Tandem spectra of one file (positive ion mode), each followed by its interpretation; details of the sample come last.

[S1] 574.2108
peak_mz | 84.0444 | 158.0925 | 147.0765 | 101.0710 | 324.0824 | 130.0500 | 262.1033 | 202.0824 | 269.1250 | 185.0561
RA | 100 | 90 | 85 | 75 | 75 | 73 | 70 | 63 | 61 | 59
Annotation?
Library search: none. Candidate ion formulas, none certain: C21H32N7O12+ (100% of fragment height). Small ions: 158.0925 C6H12N3O2+, 147.0765 C5H11N2O3+, 130.0500 C5H8NO3+, 101.0710 C4H9N2O+, 84.0444 C4H6NO+. RT = 1.1 min CE 32.

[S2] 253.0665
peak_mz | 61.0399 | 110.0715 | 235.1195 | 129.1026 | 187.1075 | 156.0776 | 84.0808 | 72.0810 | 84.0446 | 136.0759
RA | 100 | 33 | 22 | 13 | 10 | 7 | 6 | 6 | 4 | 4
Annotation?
Tentative composition C7H13N2O8+. Confidence 0.56. RT = 1.1 min CE 32.
Peak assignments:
- 72.0810: C4H10N+ loss of C3H3NO8
- 84.0446: C4H6NO+ loss of C3H7NO7
- 84.0808: C5H10N+ loss of C2H3NO8

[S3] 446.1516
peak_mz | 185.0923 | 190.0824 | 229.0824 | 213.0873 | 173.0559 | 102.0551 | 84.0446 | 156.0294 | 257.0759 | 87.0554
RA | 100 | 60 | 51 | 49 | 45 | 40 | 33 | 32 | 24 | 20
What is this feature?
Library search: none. Candidate ion formulas, none certain: C16H24N5O10+ (100% of fragment height). The first would be C16H23N5O10 as [M+H]+. If C16H24N5O10+: fragments: 229.0824 C9H13N2O5+, 213.0873 C9H13N2O4+, 190.0824 C6H12N3O4+, 185.0923 C8H13N2O3+, 173.0559 C6H9N2O4+, 156.0294 C6H6NO4+, 102.0551 C4H8NO2+, 87.0554 C3H7N2O+, 84.0446 C4H6NO+. RT = 1.1 min CE 32.

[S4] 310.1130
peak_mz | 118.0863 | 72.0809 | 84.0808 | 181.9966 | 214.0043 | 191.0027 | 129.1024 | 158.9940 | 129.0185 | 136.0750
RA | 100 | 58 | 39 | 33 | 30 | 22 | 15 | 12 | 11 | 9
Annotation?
C11H20NO9+; most likely C11H19NO9 as [M+H]+. No structure assigned. Confidence 0.80. RT = 1.1 min CE 32.
Chance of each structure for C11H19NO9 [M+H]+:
- CC(C)C(NC(=O)C(O)C(O)C(O)C(O)C(=O)O)C(=O)O (in silico) 0.09
- CC(C)C(N)C(=O)OC(C(=O)O)C(O)C(O)C(O)C(=O)O (in silico) 0.05
- something else 0.86
Peak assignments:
- 72.0809: C4H10N+
- 84.0808: C5H10N+
- 118.0863: C5H12NO2+ loss of C6H8O7
- 129.0185: C5H5O4+ loss of C6H15NO5
- 136.0750: C8H10NO+ loss of C3H10O8

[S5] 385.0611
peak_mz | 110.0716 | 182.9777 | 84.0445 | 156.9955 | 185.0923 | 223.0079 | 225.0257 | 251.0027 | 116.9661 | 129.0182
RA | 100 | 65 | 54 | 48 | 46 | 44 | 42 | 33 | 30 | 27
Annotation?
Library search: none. No formula scored well. Mass differences fit C6H10O5 to 223.0079. Small ions: 110.0716 C5H8N3+, 84.0445 C4H6NO+. The spectrum may be mixed. RT = 1.1 min CE 32.

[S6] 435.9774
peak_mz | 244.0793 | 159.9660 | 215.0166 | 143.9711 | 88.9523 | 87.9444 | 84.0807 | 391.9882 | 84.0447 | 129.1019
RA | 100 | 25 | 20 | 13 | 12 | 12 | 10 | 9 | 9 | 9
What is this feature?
Likely inorganic or metal-containing ion. Confidence 0.80. RT = 1.1 min CE 32.

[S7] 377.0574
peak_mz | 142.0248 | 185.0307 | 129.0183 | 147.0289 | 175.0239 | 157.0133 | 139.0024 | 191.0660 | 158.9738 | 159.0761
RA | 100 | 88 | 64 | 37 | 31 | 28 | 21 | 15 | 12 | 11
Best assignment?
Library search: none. Candidate ion formulas, none certain: C11H13N4O11+ (89% of fragment height). The first would be C11H12N4O11 as [M+H]+. If C11H13N4O11+: main product ions: 185.0307 C5H5N4O4+, 175.0239 C6H7O6+, 157.0133 C6H5O5+, 147.0289 C5H7O5+, 142.0248 C4H4N3O3+, 129.0183 C5H5O4+. RT = 1.2 min CE 32.

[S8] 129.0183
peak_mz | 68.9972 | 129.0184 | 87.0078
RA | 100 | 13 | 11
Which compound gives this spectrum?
Composition C5H5O4+; not identified further. May be an in-source fragment. Confidence 0.99. RT = 1.2 min CE 32.
Peak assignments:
- 68.9972: C3HO2+ loss of C2H4O2
- 87.0078: C3H3O3+ loss of C2H2O
- 129.0184: precursor

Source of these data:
Organism: Homo sapiens
Acquired on: Thermo Q Exactive HF-X Orbitrap
Birth outcome: Not-live birth
Clinical group: low semen quality
Material: seminal plasma
This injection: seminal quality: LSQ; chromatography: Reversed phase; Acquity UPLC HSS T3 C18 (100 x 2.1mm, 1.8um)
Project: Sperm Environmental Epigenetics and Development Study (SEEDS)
